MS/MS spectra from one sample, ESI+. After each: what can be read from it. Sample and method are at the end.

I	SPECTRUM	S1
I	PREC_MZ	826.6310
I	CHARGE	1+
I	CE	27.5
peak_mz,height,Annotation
86.0970,43,C5H12N+
91.9481,42,
91.9546,44,
110.1360,11,
112.0763,11,
125.0014,11,
146.9826,13,
184.0740,999,C5H15NO4P+
185.0777,33,
222.0158,24,
$$$$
Ion formula probably C47H89NO8P+. Likely class: Glycerophospholipids. (p = 0.87). Retention 752 s.

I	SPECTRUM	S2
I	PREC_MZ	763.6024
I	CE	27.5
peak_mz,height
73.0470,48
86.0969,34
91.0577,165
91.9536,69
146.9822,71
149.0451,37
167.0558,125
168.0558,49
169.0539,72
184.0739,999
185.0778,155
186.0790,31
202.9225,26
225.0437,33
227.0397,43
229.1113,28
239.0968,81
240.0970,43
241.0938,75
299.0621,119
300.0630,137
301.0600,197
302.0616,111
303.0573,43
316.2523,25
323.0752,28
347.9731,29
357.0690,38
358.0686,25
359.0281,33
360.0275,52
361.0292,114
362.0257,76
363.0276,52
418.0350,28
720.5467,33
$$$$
The ion is C42H85NO8P+. The selected precursor is its M+1 isotope peak. The spectrum may be mixed. Retention 753 s.

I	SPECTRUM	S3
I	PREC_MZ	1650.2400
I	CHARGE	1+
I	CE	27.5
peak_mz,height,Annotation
119.4953,32,
121.1349,39,
125.0000,41,
137.1464,41,
146.9821,82,C2H5NaO4P+
184.0739,999,
236.0717,50,C15H10NO2+
246.1452,48,
250.6755,47,
298.5189,63,
313.0010,55,
331.1359,50,
651.5294,143,
652.5417,164,
653.5438,94,
$$$$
Likely the lipid PC 38:2 (C46H88NO8P, [2M+Na]+). This ion alone may not settle the call. (p = 0.71). Retention 756 s.

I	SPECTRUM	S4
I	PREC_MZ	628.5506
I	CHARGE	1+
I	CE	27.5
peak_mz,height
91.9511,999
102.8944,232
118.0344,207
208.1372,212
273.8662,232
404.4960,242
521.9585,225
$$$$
Likely inorganic or metal-containing ion. (p = 0.65). Retention 756 s.

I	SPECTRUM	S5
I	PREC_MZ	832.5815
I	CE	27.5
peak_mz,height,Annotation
86.0968,442,C5H12N+
91.9469,120,
91.9529,311,
96.0411,65,
102.9455,68,
146.9822,585,
184.0737,999,C5H15NO4P+
310.8752,81,
341.3050,94,C21H41O3+
356.2904,76,
649.5170,820,
818.1201,83,
$$$$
Ion C48H83NO8P+, likely [M+H]+ of C48H82NO8P; structure open. Likely class: Glycerophospholipids. This scan alone may not settle the call. (p = 0.92). Retention 756 s.

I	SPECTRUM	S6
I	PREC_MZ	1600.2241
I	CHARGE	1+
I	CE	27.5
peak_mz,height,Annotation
117.0023,47,
125.0003,46,C2H6O4P+
143.9142,53,
184.0740,999,C5H15NO4P+
185.0770,81,
203.4315,69,
207.5439,59,
213.7072,54,
301.5184,74,
385.5533,95,
651.5371,103,
$$$$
Ion formula probably C90H173N2O16P2+. Retention 756 s.

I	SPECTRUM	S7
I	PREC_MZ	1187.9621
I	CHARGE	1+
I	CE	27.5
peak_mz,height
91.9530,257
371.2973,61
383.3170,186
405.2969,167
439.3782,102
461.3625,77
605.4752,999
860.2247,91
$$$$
Ion formula probably C70H132NaO12+. Much of the strong signal is not assigned to this ion. Retention 759 s.

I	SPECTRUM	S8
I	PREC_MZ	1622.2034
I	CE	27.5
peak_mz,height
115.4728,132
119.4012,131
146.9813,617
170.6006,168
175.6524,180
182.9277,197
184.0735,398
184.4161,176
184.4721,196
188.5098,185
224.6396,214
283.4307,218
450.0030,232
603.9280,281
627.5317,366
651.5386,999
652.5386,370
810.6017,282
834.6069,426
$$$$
Ion formula probably C90H172N2NaO16P2+. This ion alone may not settle the call. Much of the strong signal is not assigned to this ion. Retention 759 s.

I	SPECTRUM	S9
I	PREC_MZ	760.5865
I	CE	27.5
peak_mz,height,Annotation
73.0470,13,
86.0967,33,
91.0578,42,
104.1072,11,
125.0007,14,
149.0457,11,
167.0560,52,
184.0740,999,C5H15NO4P+
185.0775,56,
225.0445,17,
239.0956,33,
299.0627,79,
300.0626,32,
301.0603,43,
344.9763,11,
355.0713,11,
359.0295,27,
360.0306,22,
361.0271,30,
417.0346,19,
$$$$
Ion C42H83NO8P+, likely [M+H]+ of C42H82NO8P; structure open. Likely class: Glycerophospholipids. (p = 0.90) The spectrum may be mixed. Retention 761 s.

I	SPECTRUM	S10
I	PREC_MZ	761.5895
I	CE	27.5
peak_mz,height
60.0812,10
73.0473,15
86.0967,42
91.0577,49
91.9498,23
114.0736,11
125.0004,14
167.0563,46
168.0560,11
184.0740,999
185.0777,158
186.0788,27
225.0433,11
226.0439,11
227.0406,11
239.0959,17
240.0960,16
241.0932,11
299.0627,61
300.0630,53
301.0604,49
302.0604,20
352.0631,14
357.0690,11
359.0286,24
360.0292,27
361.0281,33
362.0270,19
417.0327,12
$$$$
Likely the lipid PC 34:1 (C42H82NO8P, [M+H]+). The selected precursor is its M+1 isotope peak. (p = 0.87) The spectrum may be mixed. Retention 761 s.

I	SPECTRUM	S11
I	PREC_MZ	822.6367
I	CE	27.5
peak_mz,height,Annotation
67.0547,16,
71.0587,16,
71.0734,11,
71.0860,24,
81.0702,28,
85.1013,13,
86.0967,266,C5H12N+
91.9530,38,
95.0861,30,
109.1017,24,
121.1008,13,
123.1169,14,
124.9999,16,
146.9822,759,
164.9936,11,
184.0740,999,C5H15NO4P+
188.2405,13,
218.0855,11,
245.2284,10,
344.2872,12,
465.2363,22,
617.5536,122,C40H73O4+
621.9431,11,
639.5338,336,
763.5258,99,
803.0190,14,
$$$$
Ion C48H89NO7P+, likely [M+H]+ of C48H88NO7P; structure open. Likely class: Glycerophospholipids. This scan alone may not settle the call. (p = 0.93) The spectrum may be mixed. Retention 761 s.

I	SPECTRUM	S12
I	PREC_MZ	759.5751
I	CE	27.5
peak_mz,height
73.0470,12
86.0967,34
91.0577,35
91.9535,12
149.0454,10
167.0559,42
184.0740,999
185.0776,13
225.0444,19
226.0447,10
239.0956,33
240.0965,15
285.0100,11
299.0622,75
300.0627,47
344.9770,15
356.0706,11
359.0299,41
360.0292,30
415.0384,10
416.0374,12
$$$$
Likely the lipid PC 34:2 (C42H80NO8P, [M+H]+). The selected precursor is its M+1 isotope peak. (p = 0.77) The spectrum may be mixed. Retention 761 s.

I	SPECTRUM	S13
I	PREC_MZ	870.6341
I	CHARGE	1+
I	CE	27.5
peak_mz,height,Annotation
67.0544,95,C5H7+
81.0699,136,C6H9+
83.0860,145,C6H11+
86.0966,516,C5H12N+
90.0556,104,C3H8NO2+
91.9524,447,
95.0859,241,C7H11+
109.1015,143,C8H13+
146.9823,999,C2H5NaO4P+
184.0760,132,C12H10NO+
328.3177,114,
556.5255,113,
619.5800,135,
665.5911,167,
687.5667,589,
695.4696,122,
811.5599,420,C47H81NaO7P+ (loss of C3H9N)
$$$$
A weak lead: PC O-42:6, C50H90NO7P, [M+Na]+. (p = 0.57). Retention 762 s.

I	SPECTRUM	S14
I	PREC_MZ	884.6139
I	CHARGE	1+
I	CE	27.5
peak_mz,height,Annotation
86.0968,435,C5H12N+
91.9535,504,
100.9096,101,
146.9827,686,C2H5NaO4P+
158.1599,116,
390.7481,127,
392.7649,112,
701.5505,999,
754.7666,124,
825.5466,153,C47H79NaO8P+ (loss of C3H9N)
$$$$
Ion C50H88NNaO8P+, likely [M+Na]+ of C50H88NO8P; structure open. Likely class: Glycerophospholipids. This scan alone may not settle the call. (p = 0.91). Retention 762 s.

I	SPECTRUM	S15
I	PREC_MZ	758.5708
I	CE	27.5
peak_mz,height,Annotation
60.0811,13,
73.0471,17,
86.0966,46,C5H12N+
91.0577,67,
91.9487,16,
91.9545,10,
114.0740,16,
125.0006,13,
149.0456,22,
167.0562,74,
184.0739,999,C5H15NO4P+
221.0848,13,
225.0436,62,
239.0953,73,
281.0521,17,
285.0112,18,
299.0623,217,
341.0201,11,
344.9771,29,
355.0712,41,
359.0293,113,
415.0395,45,
$$$$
Ion C42H81NO8P+, likely [M+H]+ of C42H80NO8P; structure open. Likely class: Glycerophospholipids. (p = 0.89) The spectrum may be mixed. Retention 765 s.

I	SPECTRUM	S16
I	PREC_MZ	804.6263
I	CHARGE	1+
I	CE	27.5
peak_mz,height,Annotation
86.0967,58,C5H12N+
91.9509,102,
95.0858,11,
111.8696,13,
125.0008,16,
136.8296,12,
146.9826,39,
184.0740,999,C5H15NO4P+
185.0778,23,
186.0780,17,
192.1801,12,
565.4489,13,
621.4847,29,
640.2628,14,
$$$$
A weak lead: PC O-40:5, C48H88NO7P, [M+H-H2O]+. This ion alone may not settle the call. (p = 0.51). Retention 765 s.

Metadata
Mass spectrometer: Thermo Q Exactive Orbitrap
Study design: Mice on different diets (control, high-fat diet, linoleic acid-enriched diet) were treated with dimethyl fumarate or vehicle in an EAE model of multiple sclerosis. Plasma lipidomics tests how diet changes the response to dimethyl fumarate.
Run type: pooled QC
Sample metadata: material: Blood (plasma); chromatography: Reversed phase; Thermo Acclaim C30 (150 x 2.1mm,3um)
Data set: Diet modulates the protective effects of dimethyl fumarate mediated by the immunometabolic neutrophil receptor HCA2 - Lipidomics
